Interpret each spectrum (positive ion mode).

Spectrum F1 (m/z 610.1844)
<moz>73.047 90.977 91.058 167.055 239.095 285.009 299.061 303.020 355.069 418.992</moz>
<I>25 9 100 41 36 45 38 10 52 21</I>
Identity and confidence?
Reads as siloxane background ion. (p = 0.95). Retention 33 s.

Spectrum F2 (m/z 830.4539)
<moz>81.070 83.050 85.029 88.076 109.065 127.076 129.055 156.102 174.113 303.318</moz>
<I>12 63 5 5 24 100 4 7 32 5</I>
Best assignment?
[M+H]+ of C41H67NO16; a weak lead is Maridomycin III, CCC(=O)OC1CC(=O)OC(C)CC2OC2C=CC(O)C(C)CC(CC=O)C(OC2OC(C)C(OC3CC(C)(O)C(OC(=O)CC)C(C)O3)C(N(C)C)C2O)C1OC or something close to it. (p = 0.52). Retention 347 s.
Peak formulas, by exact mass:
81.070 = C6H9+
83.050 = C5H7O+
85.029 = C4H5O2+
88.076 = C4H10NO+
109.065 = C7H9O+
127.076 = C7H11O2+
129.055 = C6H9O3+
156.102 = C8H14NO2+
174.113 = C8H16NO3+
Structure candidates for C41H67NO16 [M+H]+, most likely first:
Maridomycin III, CCC(=O)OC1CC(=O)OC(C)CC2OC2C=CC(O)C(C)CC(CC=O)C(OC2OC(C)C(OC3CC(C)(O)C(OC(=O)CC)C(C)O3)C(N(C)C)C2O)C1OC 0.14
something else 0.86

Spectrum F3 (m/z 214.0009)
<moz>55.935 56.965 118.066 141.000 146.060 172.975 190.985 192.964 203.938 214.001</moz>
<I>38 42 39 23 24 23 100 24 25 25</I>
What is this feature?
Formula: undetermined. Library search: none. Retention 144 s.

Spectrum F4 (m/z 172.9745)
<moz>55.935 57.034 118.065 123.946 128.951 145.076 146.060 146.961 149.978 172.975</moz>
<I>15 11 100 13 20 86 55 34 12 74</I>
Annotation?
Formula: undetermined. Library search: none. Retention 60 s.

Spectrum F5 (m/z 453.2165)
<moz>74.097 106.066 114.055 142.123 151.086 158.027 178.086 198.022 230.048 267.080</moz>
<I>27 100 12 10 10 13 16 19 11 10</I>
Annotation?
Low-mass fragments fit 142.123 C8H16NO+, 114.055 C5H8NO2+, 106.066 C7H8N+, 74.097 C4H12N+. Tentative formulas, best first: C21H33N4O5S+ 0.13. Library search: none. Retention 178 s.

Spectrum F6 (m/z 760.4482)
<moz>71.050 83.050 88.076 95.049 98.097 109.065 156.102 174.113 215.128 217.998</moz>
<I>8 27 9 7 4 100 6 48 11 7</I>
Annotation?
[M+H]+ of C38H65NO14; a weak lead is COC1C(O)CC(=O)OC(C)CC=CC(O)C(C)CC(CC=O)C1OC1OC(C)C(OC2CC(C)(O)C(OC(=O)CC(C)C)C(C)O2)C(N(C)C)C1O or something close to it. (p = 0.52). Retention 341 s.
Peak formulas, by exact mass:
71.050 = C4H7O+
83.050 = C5H7O+
88.076 = C4H10NO+
95.049 = C6H7O+
98.097 = C6H12N+
109.065 = C7H9O+
156.102 = C8H14NO2+
174.113 = C8H16NO3+
215.128 = C11H19O4+

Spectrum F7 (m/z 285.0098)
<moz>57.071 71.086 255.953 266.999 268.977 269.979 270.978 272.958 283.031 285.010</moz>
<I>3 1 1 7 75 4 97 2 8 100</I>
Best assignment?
Reads as inorganic or metal-containing ion. (p = 0.80). Retention 4 s.

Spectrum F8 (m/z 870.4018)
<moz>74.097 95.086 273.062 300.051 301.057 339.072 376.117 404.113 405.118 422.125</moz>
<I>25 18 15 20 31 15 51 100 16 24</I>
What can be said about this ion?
Low-mass fragments fit 95.086 C7H11+. Formula: undetermined. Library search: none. Retention 702 s.

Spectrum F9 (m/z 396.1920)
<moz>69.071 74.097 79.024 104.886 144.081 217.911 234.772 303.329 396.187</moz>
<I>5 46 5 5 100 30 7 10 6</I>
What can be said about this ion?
Best ion formula, uncertain: C22H26N3O4+. (p = 0.71). Retention 533 s.
Peak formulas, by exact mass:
74.097 = C4H12N+
144.081 = C10H10N+

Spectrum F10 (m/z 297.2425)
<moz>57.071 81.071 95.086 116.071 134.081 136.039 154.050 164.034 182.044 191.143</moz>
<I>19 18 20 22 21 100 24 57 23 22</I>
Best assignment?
Ion formula C18H33O3+; adduct and structure open. Much of the strong signal is not assigned to this ion. Retention 593 s.

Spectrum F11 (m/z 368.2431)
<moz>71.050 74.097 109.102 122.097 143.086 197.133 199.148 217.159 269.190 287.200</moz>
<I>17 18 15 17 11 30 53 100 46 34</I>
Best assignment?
Low-mass fragments fit 143.086 C11H11+, 122.097 C8H12N+, 109.102 C8H13+, 74.097 C4H12N+. Formula: undetermined. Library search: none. Retention 449 s.

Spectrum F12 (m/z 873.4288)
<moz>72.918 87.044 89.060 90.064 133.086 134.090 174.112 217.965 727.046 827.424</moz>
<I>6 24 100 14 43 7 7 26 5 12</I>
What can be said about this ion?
Losses from the precursor: CH2O2 to 827.424. Low-mass fragments fit 133.086 C6H13O3+, 89.060 C4H9O2+, 87.044 C4H7O2+. Possible markers: 133.086 (polyethylene glycol unit), 89.060 (polyethylene glycol unit). Formula: undetermined. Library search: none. Retention 308 s.

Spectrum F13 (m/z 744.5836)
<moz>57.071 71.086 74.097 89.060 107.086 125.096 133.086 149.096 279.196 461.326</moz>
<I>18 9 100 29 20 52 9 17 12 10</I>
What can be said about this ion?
Ion formula C38H82NO12+; adduct and structure open. A better scan would help confirm this. (p = 0.95). Retention 679 s.
Peak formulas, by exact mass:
57.071 = C4H9+
71.086 = C5H11+
89.060 = C4H9O2+
107.086 = C8H11+
125.096 = C8H13O+
133.086 = C6H13O3+
149.096 = C10H13O+
279.196 = C17H27O3+

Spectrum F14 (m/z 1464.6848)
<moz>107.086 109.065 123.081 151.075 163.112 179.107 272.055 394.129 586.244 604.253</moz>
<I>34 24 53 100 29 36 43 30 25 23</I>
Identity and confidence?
Low-mass fragments fit 163.112 C11H15O+, 123.081 C8H11O+, 109.065 C7H9O+, 107.086 C8H11+. Formula: undetermined. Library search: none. Retention 721 s.

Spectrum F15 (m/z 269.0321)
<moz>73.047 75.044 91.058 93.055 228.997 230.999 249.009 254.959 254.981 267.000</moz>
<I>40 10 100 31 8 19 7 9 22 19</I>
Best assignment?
Low-mass fragments fit 93.055 C3H9O3+, 75.044 C3H7O2+. Formula: undetermined. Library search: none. Retention 923 s.

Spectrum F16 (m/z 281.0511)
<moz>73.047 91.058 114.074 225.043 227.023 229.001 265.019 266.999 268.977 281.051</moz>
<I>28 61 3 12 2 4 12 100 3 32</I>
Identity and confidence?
Reads as siloxane background ion. (p = 0.95). Retention 957 s.

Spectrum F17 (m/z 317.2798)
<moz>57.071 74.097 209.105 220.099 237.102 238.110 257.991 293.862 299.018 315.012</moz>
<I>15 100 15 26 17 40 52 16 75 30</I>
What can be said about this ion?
Formula: undetermined. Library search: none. Retention 407 s.

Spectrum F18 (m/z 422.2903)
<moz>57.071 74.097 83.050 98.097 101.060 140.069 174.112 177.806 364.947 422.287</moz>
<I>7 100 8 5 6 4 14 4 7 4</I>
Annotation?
Low-mass fragments fit 174.112 C8H16NO3+, 101.060 C5H9O2+, 83.050 C5H7O+. Formula: undetermined. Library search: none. Retention 440 s.

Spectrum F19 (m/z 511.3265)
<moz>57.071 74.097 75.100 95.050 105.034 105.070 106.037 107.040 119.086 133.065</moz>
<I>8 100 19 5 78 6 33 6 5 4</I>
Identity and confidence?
Low-mass fragments fit 119.086 C9H11+, 105.070 C8H9+, 95.050 C6H7O+. Formula: undetermined. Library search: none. Retention 563 s.

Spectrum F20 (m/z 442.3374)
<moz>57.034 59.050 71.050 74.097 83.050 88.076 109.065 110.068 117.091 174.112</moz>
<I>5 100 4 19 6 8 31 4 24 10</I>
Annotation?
Tentatively PPG (7), CC(O)COC(C)COC(C)COC(C)COC(C)COC(C)COC(C)CO (C21H44O8, [M+NH4]+). (p = 0.57). Retention 376 s.
Peak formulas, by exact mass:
57.034 = C3H5O+
59.050 = C3H7O+
71.050 = C4H7O+
83.050 = C5H7O+
109.065 = C7H9O+
117.091 = C6H13O2+
174.112 = C8H16NO3+
Structure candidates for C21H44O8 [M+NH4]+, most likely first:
PPG (7), CC(O)COC(C)COC(C)COC(C)COC(C)COC(C)COC(C)CO 0.57
CC(O)COCC(C)OCC(C)OCC(C)OCC(C)OCC(C)OCC(C)O 0.07
something else 0.36

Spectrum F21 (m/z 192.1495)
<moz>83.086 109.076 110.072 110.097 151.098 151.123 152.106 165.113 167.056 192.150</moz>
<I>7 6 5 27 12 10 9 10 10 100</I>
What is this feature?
Best ion formula, uncertain: C11H18N3+. (p = 0.84). Retention 849 s.
Peak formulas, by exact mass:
83.086 = C6H11+ (loss of C5H7N3)
109.076 = C6H9N2+ (loss of C5H9N)
110.072 = C5H8N3+ (loss of C6H10)
110.097 = C7H12N+ (loss of C4H6N2)
151.123 = C9H15N2+ (loss of C2H3N)
192.150 = C11H18N3+ precursor

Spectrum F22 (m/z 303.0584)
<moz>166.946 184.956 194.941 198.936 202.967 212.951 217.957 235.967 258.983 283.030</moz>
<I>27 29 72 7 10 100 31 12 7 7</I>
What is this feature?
Reads as inorganic or metal-containing ion. (p = 0.80). Retention 384 s.

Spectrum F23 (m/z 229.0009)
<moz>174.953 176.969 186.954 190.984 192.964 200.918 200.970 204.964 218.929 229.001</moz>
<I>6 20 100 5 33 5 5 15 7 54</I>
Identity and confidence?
Reads as inorganic or metal-containing ion. (p = 0.80). Retention 105 s.

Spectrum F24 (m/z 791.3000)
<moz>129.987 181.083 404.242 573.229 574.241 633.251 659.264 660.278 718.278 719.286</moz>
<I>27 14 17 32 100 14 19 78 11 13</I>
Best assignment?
Formula: undetermined. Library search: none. Retention 722 s.

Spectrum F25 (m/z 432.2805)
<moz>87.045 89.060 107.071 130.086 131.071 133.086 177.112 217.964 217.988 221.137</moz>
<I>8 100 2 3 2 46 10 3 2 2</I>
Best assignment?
[M+NH4]+ of C18H38O10, probably Nonaethylene glycol, OCCOCCOCCOCCOCCOCCOCCOCCOCCO. (p = 0.86). Retention 155 s.
Peak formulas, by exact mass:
87.045 = C4H7O2+
89.060 = C4H9O2+ from *CCOCCO
133.086 = C6H13O3+ from *CCOCCOCCO
177.112 = C8H17O4+ from *CCOCCOCCOCCO
Structure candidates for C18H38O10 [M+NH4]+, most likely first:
Nonaethylene glycol, OCCOCCOCCOCCOCCOCCOCCOCCOCCO 0.86
something else 0.14

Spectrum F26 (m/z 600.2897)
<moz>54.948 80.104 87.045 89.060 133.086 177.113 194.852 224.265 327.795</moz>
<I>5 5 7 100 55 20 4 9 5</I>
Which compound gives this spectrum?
Low-mass fragments fit 133.086 C6H13O3+, 89.060 C4H9O2+, 87.045 C4H7O2+. Possible markers: 133.086 (polyethylene glycol unit), 89.060 (polyethylene glycol unit). Formula: undetermined. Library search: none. Retention 236 s.

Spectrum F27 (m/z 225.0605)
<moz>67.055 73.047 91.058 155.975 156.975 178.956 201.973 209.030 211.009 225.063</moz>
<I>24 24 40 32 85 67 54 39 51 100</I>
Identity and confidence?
Formula: undetermined. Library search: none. Retention 872 s.

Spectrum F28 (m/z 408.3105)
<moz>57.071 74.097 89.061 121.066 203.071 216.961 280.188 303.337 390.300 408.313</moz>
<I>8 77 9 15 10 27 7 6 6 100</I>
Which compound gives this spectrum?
Best ion formula, uncertain: C24H42NO4+. (p = 0.85). Retention 578 s.
Peak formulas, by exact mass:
57.071 = C4H9+
74.097 = C4H12N+
121.066 = C8H9O+
203.071 = C12H11O3+
390.300 = C24H40NO3+ (loss of H2O)
408.313 = C24H42NO4+ precursor

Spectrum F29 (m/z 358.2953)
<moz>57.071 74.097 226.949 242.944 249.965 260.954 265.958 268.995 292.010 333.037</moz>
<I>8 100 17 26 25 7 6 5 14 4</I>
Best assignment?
Best ion formula, uncertain: C20H40NO4+. A better scan would help confirm this. (p = 0.84). Retention 480 s.
Peak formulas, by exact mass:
57.071 = C4H9+
74.097 = C4H12N+

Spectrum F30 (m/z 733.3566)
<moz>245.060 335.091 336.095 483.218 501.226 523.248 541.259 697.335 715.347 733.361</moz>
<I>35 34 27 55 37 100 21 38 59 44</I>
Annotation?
Losses from the precursor: H2O to 715.347, 2 H2O to 697.335. Formula: undetermined. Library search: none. Retention 690 s.

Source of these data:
Instrument: Q Exactive HF
Preparation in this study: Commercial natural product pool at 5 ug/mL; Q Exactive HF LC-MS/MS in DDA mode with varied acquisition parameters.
This injection: material: commercial natural products pool; dose: 5 ug/mL; method: DDA, AGC target 5E5
Project: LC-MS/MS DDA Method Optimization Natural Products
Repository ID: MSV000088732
